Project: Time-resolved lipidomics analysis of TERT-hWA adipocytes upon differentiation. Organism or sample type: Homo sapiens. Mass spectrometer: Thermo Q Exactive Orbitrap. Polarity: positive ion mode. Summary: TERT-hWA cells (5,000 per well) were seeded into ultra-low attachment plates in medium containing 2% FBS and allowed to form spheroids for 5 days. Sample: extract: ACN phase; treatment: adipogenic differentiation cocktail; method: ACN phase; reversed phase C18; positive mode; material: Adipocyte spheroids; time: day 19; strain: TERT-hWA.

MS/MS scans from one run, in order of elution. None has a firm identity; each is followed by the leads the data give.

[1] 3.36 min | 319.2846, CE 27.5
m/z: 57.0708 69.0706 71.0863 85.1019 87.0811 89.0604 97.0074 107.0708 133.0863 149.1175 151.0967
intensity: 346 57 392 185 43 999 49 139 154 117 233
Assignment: Likely formula C18H38O4 ([M+H]+, ion C18H39O4+). Likely class: Organooxygen compounds.
Possible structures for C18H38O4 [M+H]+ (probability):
  Triethylene Glycol Monododecyl Ether, CCCCCCCCCCCCOCCOCCOCCO: 0.30
  other: 0.70
Peaks:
  57.0708 C4H9+
  69.0706 C5H9+
  71.0863 C5H11+
  85.1019 C6H13+
  87.0811 C5H11O+
  107.0708 C4H11O3+
  149.1175 C7H17O3+ (C11H22O lost)
  151.0967 C6H15O4+ (C12H24 lost)

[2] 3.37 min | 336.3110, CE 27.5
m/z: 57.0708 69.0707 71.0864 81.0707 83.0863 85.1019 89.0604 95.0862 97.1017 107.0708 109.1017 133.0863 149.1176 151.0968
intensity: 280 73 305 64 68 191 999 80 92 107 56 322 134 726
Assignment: [M+NH4]+ of C18H38O4; probably Triethylene Glycol Monododecyl Ether, CCCCCCCCCCCCOCCOCCOCCO or a near isomer. Likely class: Organooxygen compounds.
Possible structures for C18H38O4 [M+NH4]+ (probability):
  Triethylene Glycol Monododecyl Ether, CCCCCCCCCCCCOCCOCCOCCO: 0.78
  2-[2-[2-(10-methylundecoxy)ethoxy]ethoxy]ethanol, CC(C)CCCCCCCCCOCCOCCOCCO: 0.03
  other: 0.19
Peaks:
  57.0708 C4H9+
  69.0707 C5H9+
  71.0864 C5H11+
  81.0707 C6H9+
  83.0863 C6H11+
  85.1019 C6H13+
  95.0862 C7H11+
  97.1017 C7H13+
  107.0708 C4H11O3+
  109.1017 C8H13+
  149.1176 C7H17O3+ (C11H25NO lost)
  151.0968 C6H15O4+ (C12H27N lost)

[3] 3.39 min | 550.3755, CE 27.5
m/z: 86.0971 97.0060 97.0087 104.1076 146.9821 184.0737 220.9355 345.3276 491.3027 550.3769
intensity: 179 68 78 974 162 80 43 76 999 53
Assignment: Precursor loses C3H9N to 491.3027. Fragments with one fitting formula: 104.1076 C5H14NO+, 86.0971 C5H12N+. Often a marker: 104.1076 (choline); isomers are possible.

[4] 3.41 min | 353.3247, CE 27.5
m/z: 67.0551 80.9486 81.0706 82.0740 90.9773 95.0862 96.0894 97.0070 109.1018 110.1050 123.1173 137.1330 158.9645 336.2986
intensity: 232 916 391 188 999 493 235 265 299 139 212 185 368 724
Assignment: Composition C22H42NO2+; not identified further. What was isolated is the M+1 isotope of that ion. The spectrum may be mixed.

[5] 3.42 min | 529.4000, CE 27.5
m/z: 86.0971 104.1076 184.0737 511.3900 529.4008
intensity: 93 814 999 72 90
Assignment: Formula candidates: C32H53N2O4+ 0.78. Top candidate: [M+H]+ of C32H52N2O4. If C32H53N2O4+: assigned ions: 511.3900 C32H51N2O3+, 104.1076 C5H14NO+, 86.0971 C5H12N+.

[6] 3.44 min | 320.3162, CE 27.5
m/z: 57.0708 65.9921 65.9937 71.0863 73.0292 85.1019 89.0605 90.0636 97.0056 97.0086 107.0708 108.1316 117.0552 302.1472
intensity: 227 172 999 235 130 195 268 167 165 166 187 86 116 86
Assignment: Best ion formula, uncertain: C18H42NO3+. This scan alone may not settle the call. Some main peaks are unassigned, so the spectrum may be mixed.

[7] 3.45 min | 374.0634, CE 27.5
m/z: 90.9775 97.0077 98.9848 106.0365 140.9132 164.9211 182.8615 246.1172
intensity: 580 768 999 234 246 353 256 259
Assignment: Reads as inorganic or metal-containing ion. This scan alone may not settle the call. The spectrum may be mixed.

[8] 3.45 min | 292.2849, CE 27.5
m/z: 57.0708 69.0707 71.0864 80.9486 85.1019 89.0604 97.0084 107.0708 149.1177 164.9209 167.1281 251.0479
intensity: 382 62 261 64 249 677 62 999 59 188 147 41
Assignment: Likely formula C16H34O3 ([M+NH4]+, ion C16H38NO3+). Likely class: Organooxygen compounds.
Possible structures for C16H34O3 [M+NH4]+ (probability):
  2-(2-dodecoxyethoxy)ethanol, CCCCCCCCCCCCOCCOCCO: 0.48
  other: 0.52
Peaks:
  57.0708 C4H9+
  69.0707 C5H9+
  71.0864 C5H11+
  85.1019 C6H13+
  107.0708 C4H11O3+ (C12H27N lost)
  149.1177 C7H17O3+ (C9H21N lost)

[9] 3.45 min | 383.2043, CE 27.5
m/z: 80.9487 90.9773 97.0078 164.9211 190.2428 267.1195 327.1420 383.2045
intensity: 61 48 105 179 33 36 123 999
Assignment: Best ion formula, uncertain: C18H32NaO7+.

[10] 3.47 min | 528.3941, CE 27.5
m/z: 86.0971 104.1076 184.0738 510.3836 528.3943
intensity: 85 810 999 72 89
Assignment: Fragments with one fitting formula: 104.1076 C5H14NO+, 86.0971 C5H12N+. Often a marker: 104.1076 (choline); isomers are possible.

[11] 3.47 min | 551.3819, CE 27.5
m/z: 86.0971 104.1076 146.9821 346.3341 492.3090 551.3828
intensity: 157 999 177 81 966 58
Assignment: Precursor loses C3H9N to 492.3090. Fragments with one fitting formula: 104.1076 C5H14NO+, 86.0971 C5H12N+. Often a marker: 104.1076 (choline), 86.0971 (leucine or isoleucine immonium); isomers are possible.

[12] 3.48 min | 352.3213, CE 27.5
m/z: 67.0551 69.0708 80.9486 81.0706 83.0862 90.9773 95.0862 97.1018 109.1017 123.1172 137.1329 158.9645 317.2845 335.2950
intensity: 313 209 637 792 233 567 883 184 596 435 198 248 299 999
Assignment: Probably FA 22:3, C22H38O2, as [M+NH4]+.
Peaks:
  67.0551 C5H7+
  69.0708 C5H9+
  81.0706 C6H9+
  83.0862 C6H11+
  95.0862 C7H11+
  97.1018 C7H13+
  109.1017 C8H13+
  123.1172 C9H15+
  137.1329 C10H17+
  317.2845 C22H37O+ (H2O + NH3 lost)
  335.2950 C22H39O2+ (NH3 lost)

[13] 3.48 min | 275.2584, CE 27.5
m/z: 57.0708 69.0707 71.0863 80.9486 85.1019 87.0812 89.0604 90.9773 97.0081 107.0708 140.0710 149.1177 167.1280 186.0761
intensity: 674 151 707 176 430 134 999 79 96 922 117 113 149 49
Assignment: [M+H]+ of C16H34O3; probably 2-(2-dodecoxyethoxy)ethanol, CCCCCCCCCCCCOCCOCCO or a near isomer. Likely class: Organooxygen compounds.
Possible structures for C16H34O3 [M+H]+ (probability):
  2-(2-dodecoxyethoxy)ethanol, CCCCCCCCCCCCOCCOCCO: 0.75
  other: 0.25
Peaks:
  57.0708 C4H9+
  69.0707 C5H9+
  71.0863 C5H11+
  85.1019 C6H13+ (C10H22O3 lost)
  87.0812 C5H11O+ (C11H24O2 lost)
  107.0708 C4H11O3+ (C12H24 lost)
  149.1177 C7H17O3+ (C9H18 lost)

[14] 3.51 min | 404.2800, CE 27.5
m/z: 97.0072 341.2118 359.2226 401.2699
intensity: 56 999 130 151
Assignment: Best ion formula, uncertain: C24H38NO4+.
Peaks:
  341.2118 C22H29O3+ (C2H9NO lost)
  359.2226 C22H31O4+ (C2H7N lost)

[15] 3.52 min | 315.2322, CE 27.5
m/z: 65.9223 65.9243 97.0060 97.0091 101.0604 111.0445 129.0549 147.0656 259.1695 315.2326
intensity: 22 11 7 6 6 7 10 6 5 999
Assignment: Composition C21H31O2+; not identified further. This scan alone may not settle the call.
